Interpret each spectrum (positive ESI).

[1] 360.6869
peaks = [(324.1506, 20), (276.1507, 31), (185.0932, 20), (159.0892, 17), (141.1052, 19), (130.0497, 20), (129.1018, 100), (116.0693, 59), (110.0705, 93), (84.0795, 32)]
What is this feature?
Small ions: 130.0497 C5H8NO3+, 110.0705 C5H8N3+. Possible markers: 110.0705 (histidine immonium). tR 102 s.

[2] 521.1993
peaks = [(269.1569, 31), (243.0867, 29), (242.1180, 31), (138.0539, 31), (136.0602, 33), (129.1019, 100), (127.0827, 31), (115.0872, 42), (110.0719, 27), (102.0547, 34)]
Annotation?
Small ions: 115.0872 C5H11N2O+, 102.0547 C4H8NO2+. tR 132 s.

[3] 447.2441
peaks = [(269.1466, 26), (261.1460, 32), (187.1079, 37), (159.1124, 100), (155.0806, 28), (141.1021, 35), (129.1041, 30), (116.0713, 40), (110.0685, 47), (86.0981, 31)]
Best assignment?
Small ions: 116.0713 C5H10NO2+. tR 113 s.

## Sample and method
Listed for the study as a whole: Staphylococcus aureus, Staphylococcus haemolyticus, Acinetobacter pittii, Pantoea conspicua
Acquired on: maXis
Material: bacterial isolate extract
Method: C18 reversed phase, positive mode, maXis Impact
Extract: 50% methanol
Project: Metabolome vs Metagenome Project
